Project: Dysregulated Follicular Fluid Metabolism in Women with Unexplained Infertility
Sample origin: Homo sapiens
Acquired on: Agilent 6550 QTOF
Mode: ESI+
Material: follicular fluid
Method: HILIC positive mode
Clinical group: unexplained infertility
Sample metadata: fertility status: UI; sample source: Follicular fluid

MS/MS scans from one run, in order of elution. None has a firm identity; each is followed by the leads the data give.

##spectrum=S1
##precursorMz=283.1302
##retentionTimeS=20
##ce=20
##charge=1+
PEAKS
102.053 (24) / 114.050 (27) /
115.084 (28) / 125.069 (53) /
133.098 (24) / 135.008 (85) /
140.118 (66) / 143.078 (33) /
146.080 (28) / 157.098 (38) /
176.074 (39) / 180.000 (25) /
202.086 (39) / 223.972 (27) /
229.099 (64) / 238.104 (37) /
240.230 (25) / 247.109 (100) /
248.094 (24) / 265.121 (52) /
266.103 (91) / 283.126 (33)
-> Mass differences fit NH3 to 266.103, 2 H2O to 247.109, 3 H2O to 229.099. By mass alone: 125.069 C6H9N2O+.

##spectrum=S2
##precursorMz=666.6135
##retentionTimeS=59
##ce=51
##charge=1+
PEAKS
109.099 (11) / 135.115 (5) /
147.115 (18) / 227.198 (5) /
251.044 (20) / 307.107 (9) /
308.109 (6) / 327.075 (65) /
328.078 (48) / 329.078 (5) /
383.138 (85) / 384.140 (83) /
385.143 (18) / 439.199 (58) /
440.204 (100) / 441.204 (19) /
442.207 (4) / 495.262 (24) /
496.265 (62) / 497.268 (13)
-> Best ion formula, uncertain: C45H80NO2+. The call may need more than this one scan. Much of the strong signal is not assigned to this ion.

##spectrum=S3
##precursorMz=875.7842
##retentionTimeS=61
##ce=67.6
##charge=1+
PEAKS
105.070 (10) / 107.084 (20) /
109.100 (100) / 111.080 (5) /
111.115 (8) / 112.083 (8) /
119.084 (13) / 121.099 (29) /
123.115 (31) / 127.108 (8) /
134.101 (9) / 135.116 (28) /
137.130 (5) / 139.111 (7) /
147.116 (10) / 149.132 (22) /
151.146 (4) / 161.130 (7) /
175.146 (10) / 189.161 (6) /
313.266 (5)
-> Best ion formula, uncertain: C55H104NO6+.

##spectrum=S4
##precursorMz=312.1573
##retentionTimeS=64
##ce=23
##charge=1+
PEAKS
101.060 (5) / 111.076 (7) /
112.074 (36) C6H10NO+ / 117.052 (17) /
131.048 (26) C9H7O+ loss of C10H15NO2 / 131.069 (14) C6H11O3+ loss of C13H11N /
132.051 (6) / 141.069 (69) C11H9+ loss of C8H13NO3 /
145.097 (6) / 148.048 (6) /
151.095 (7) / 161.057 (20) /
164.107 (7) / 169.062 (100) C12H9O+ loss of C7H13NO2 /
170.066 (7) / 197.058 (14) C13H9O2+ loss of C6H13NO /
199.076 (23) / 209.060 (6) /
227.069 (92) C14H11O3+ loss of C5H11N / 228.071 (9) /
268.298 (8) / 312.159 (6) C19H22NO3+ (precursor)
-> Tentatively Piperettine, O=C(C=CC=CC=Cc1ccc2c(c1)OCO2)N1CCCCC1 or a related isomer (C19H21NO3, [M+H]+). Likely class: Benzodioxoles.
Chance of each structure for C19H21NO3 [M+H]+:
- Piperettine, O=C(C=CC=CC=Cc1ccc2c(c1)OCO2)N1CCCCC1, p=40%
- none of these, p=60%

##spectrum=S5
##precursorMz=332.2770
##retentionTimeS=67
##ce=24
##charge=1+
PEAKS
107.045 (7) / 107.085 (65) C8H11+ /
109.063 (33) C7H9O+ / 109.099 (52) /
110.067 (14) / 111.079 (19) C7H11O+ /
119.084 (22) C9H11+ / 120.094 (12) /
121.099 (11) C9H13+ / 125.095 (16) C8H13O+ /
135.116 (100) C10H15+ loss of C8H23NO4 / 139.112 (8) /
149.132 (9) C11H17+ loss of C7H21NO4 / 153.125 (24) C10H17O+ loss of C8H21NO3 /
154.132 (6) / 157.099 (6) C12H13+ loss of C6H25NO4 /
161.129 (7) / 163.145 (6) C12H19+ loss of C6H19NO4 /
187.110 (8) / 191.177 (9) /
242.162 (6) / 271.201 (8)
-> Best ion formula, uncertain: C18H38NO4+.

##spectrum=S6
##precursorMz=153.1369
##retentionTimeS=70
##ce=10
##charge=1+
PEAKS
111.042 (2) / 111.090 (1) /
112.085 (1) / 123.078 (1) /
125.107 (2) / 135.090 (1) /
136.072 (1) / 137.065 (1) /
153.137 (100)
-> The ion is C9H17N2+. A better scan would help confirm this.

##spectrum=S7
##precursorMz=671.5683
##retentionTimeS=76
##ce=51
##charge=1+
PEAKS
105.069 (42) C8H9+ / 109.098 (90) /
116.090 (38) / 119.081 (74) /
120.087 (40) / 133.099 (85) C10H13+ /
135.115 (100) C10H15+ / 136.120 (61) /
137.130 (27) C10H17+ / 147.114 (94) C11H15+ /
149.132 (32) C11H17+ / 161.133 (77) /
163.065 (40) / 165.161 (35) /
174.088 (43) / 175.146 (50) C13H19+ /
177.158 (28) / 195.066 (28) /
227.140 (48) C16H19O+ / 307.184 (42) /
370.356 (24) C27H46+• / 371.356 (44)
-> Probably CE 18:2, C45H76O2, as [M+Na]+. Another ion of the same compound would help confirm this.

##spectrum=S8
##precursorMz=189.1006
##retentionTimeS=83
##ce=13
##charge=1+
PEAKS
100.073 (1) / 103.021 (2) /
104.047 (2) / 107.060 (2) C6H7N2+ loss of C5H6O /
111.009 (1) / 118.064 (8) C8H8N+ loss of C3H5NO /
119.069 (1) / 120.089 (2) /
123.115 (1) / 131.087 (2) /
135.080 (2) / 135.115 (4) /
144.080 (2) C10H10N+ loss of CH3NO / 145.086 (2) /
149.021 (3) / 154.060 (1) /
155.067 (2) / 170.101 (2) /
171.089 (17) C11H11N2+ loss of H2O / 172.091 (5) /
173.055 (2) / 189.100 (100) C11H13N2O+ (precursor)
-> Best ion formula, uncertain: C11H13N2O+.
